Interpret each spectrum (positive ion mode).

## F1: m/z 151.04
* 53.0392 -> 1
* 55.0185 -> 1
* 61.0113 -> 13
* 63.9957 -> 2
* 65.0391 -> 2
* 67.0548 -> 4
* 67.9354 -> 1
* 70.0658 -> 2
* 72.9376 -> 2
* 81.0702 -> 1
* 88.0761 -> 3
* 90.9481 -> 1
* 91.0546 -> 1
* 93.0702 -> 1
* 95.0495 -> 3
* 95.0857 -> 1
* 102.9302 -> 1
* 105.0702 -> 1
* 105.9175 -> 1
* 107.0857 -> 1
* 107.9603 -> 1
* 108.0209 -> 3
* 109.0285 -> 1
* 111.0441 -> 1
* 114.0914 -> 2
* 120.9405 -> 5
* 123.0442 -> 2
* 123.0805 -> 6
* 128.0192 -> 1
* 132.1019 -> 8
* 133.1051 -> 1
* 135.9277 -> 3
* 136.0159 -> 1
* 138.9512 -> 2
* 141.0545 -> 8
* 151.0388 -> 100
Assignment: Small ions: 123.0442 C7H7O2+, 95.0495 C6H7O+, 91.0546 C7H7+, 88.0761 C4H10NO+, 65.0391 C5H5+, 55.0185 C3H3O+. Retention time: 106 s.

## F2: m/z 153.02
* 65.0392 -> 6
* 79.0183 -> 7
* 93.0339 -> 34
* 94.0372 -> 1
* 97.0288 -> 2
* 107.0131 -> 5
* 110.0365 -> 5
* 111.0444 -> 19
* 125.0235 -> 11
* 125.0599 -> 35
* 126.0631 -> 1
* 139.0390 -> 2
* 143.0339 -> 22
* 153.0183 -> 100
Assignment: Small ions: 125.0235 C6H5O3+, 97.0288 C5H5O2+, 93.0339 C6H5O+, 79.0183 C5H3O+, 65.0392 C5H5+. Retention time: 114 s.

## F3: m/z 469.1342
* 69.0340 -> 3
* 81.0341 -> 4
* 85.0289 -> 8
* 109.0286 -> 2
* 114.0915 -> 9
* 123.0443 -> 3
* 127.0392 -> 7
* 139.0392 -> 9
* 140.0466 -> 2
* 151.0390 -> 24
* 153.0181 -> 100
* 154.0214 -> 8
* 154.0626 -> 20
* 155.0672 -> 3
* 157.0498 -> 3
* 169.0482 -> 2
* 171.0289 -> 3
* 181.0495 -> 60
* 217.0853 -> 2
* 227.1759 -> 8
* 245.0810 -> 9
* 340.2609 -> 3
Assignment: Small ions: 139.0392 C7H7O3+, 127.0392 C6H7O3+, 114.0915 C6H12NO+, 85.0289 C4H5O2+. Retention time: 107 s.

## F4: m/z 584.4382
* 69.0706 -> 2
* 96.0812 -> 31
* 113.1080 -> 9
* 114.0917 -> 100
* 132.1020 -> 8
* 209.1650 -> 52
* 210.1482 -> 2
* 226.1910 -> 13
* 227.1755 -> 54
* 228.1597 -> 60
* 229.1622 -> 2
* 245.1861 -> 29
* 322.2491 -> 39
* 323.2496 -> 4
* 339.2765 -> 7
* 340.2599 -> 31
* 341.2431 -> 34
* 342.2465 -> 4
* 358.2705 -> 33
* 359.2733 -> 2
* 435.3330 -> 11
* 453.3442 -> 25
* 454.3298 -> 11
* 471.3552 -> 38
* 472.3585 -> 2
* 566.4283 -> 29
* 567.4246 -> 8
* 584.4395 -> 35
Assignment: Small ions: 114.0917 C6H12NO+, 113.1080 C6H13N2+, 96.0812 C6H10N+. Retention time: 115 s.

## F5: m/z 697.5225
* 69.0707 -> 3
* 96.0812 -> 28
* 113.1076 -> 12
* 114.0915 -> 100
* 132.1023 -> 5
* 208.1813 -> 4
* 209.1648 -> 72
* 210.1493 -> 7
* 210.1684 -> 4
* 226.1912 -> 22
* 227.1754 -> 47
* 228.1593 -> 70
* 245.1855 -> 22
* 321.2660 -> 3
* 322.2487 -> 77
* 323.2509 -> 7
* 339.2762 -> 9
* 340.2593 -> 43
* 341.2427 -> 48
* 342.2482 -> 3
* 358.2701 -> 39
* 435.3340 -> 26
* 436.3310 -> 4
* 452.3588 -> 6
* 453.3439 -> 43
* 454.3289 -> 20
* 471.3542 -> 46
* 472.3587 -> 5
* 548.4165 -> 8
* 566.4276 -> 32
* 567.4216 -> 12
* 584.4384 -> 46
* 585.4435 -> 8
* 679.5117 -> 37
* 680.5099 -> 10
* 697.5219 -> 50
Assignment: Small ions: 132.1023 C6H14NO2+, 114.0915 C6H12NO+, 113.1076 C6H13N2+, 96.0812 C6H10N+. Retention time: 121 s.

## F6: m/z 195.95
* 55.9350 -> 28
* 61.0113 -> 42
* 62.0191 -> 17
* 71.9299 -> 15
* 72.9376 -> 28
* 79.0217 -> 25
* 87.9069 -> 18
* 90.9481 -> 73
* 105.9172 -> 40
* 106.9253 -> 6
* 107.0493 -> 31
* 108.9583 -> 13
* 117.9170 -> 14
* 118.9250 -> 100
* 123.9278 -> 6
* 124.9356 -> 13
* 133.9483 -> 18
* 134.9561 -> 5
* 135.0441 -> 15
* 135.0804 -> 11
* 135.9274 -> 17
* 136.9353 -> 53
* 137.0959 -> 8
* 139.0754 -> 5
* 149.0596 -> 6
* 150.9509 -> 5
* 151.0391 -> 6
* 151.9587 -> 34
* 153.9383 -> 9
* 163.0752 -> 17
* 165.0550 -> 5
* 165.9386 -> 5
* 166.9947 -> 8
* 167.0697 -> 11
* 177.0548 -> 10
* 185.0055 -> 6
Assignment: Reads as inorganic or metal-containing ion. (p = 0.80). Retention time: 110 s.

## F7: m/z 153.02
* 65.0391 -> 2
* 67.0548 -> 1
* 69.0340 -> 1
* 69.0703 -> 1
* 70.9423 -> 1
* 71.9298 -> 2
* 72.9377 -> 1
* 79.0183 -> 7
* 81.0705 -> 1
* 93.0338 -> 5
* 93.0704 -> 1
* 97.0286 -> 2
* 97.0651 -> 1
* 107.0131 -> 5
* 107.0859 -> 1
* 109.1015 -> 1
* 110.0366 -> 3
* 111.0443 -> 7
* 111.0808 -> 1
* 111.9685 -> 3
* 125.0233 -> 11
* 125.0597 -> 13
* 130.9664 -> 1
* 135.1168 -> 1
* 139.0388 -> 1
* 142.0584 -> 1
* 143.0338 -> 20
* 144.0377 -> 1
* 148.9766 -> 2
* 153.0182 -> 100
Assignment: Small ions: 97.0286 C5H5O2+, 93.0338 C6H5O+, 79.0183 C5H3O+, 65.0391 C5H5+. Retention time: 122 s.

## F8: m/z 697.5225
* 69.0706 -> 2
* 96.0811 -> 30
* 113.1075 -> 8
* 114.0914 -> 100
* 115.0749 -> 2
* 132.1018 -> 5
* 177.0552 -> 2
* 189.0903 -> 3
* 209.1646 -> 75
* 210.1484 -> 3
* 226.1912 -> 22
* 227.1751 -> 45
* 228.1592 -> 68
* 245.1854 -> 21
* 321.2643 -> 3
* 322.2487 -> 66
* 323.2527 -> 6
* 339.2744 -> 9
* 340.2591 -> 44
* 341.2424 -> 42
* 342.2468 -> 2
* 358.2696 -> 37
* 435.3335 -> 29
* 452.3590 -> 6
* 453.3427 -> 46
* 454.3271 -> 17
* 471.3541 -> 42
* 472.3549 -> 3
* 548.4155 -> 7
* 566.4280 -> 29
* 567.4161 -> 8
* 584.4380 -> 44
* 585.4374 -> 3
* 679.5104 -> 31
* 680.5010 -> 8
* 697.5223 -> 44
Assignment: Small ions: 114.0914 C6H12NO+, 113.1075 C6H13N2+, 96.0811 C6H10N+. Retention time: 124 s.

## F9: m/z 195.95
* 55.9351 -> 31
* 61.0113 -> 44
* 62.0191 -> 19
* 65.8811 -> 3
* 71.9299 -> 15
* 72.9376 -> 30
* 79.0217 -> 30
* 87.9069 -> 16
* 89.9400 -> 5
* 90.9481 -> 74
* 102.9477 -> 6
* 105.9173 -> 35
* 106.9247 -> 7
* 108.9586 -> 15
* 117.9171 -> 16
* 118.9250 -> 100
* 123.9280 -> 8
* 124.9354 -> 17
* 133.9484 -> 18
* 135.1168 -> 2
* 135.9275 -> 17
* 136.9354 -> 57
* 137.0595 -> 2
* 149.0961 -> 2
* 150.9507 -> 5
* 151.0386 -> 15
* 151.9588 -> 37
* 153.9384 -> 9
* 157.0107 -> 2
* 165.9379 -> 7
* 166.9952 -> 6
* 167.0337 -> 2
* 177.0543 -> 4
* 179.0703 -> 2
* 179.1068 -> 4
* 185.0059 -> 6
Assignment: Reads as inorganic or metal-containing ion. (p = 0.80). Retention time: 107 s.

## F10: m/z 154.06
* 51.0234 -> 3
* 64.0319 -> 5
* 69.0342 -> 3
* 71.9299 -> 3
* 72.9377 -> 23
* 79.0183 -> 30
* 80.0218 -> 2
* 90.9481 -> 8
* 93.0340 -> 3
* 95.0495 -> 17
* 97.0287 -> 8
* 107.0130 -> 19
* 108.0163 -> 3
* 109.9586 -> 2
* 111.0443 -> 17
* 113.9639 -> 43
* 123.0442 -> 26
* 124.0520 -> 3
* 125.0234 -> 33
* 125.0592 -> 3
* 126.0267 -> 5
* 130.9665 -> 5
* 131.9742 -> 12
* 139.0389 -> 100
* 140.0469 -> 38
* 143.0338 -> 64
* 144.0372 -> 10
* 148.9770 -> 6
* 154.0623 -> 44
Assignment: Small ions: 111.0443 C6H7O2+, 97.0287 C5H5O2+, 79.0183 C5H3O+. Retention time: 105 s.

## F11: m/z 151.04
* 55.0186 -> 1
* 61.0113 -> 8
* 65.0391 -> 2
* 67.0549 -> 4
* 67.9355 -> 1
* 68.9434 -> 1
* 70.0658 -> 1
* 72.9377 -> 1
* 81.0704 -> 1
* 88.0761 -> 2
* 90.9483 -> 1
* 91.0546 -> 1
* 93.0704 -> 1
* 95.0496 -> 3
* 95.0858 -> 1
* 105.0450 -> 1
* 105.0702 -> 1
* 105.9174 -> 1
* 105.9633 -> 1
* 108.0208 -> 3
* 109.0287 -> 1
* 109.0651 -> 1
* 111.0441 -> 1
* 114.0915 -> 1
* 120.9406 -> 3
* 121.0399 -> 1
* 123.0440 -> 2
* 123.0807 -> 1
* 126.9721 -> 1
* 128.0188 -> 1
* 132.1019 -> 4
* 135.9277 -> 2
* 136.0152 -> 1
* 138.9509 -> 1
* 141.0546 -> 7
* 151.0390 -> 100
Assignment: Small ions: 111.0441 C6H7O2+, 109.0287 C6H5O2+, 95.0496 C6H7O+, 91.0546 C7H7+, 88.0761 C4H10NO+, 65.0391 C5H5+, 55.0186 C3H3O+. Retention time: 117 s.

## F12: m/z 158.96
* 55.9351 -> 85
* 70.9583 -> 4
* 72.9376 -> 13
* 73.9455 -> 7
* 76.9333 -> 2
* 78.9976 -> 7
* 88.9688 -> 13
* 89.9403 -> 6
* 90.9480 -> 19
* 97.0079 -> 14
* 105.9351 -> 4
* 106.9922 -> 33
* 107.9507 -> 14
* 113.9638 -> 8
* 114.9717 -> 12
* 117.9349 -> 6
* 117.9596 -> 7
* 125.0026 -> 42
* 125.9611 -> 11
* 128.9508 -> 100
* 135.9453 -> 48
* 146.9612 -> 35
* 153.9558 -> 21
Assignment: Reads as inorganic or metal-containing ion. (p = 0.80). Retention time: 106 s.

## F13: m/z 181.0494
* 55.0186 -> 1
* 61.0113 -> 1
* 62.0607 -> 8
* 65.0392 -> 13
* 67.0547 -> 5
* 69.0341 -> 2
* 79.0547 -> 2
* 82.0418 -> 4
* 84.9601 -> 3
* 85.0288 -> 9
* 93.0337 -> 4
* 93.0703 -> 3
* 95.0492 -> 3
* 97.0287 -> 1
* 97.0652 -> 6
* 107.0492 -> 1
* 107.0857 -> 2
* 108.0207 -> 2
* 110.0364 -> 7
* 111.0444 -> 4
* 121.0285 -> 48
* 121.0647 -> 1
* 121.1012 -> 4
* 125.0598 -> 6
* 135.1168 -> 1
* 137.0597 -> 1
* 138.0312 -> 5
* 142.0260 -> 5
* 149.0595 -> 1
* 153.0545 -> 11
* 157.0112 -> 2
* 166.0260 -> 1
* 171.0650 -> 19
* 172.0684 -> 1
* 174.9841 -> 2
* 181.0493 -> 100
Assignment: Small ions: 111.0444 C6H7O2+, 97.0652 C6H9O+, 95.0492 C6H7O+, 93.0703 C7H9+, 93.0337 C6H5O+, 85.0288 C4H5O2+, 67.0547 C5H7+, 65.0392 C5H5+, 62.0607 C2H8NO+. Retention time: 111 s.

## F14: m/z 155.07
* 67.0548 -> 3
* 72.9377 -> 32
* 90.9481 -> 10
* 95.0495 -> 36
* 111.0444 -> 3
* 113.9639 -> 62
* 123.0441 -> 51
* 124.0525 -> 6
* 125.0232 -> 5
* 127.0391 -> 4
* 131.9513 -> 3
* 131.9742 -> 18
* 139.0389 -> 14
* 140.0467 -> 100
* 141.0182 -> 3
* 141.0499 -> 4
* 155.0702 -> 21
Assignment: Small ions: 123.0441 C7H7O2+, 95.0495 C6H7O+. Retention time: 107 s.

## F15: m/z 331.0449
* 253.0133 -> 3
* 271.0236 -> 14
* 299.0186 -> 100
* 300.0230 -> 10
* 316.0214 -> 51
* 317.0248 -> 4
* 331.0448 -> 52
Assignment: Unknown. Retention time: 120 s.

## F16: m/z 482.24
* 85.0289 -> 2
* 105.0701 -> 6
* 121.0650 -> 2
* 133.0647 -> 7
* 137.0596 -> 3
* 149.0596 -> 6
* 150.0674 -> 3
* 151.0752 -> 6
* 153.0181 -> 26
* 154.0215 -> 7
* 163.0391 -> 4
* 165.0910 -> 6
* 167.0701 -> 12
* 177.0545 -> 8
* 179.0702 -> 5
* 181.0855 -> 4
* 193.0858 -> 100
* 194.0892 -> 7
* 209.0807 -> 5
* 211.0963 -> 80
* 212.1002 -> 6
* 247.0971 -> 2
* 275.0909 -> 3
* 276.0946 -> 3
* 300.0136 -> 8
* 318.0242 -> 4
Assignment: Small ions: 105.0701 C8H9+. Retention time: 115 s.

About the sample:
Species: Euphorbiaceae
Mass spectrometer: Q-Exactive Plus
Preparation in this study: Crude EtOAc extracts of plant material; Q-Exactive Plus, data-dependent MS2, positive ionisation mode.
Extract: ethyl acetate
Setting: New Caledonia
Method: Q-Exactive Plus, ddMS2, positive mode
Material: plant crude extract
Title: New Caledonian Euphorbiaceae part1
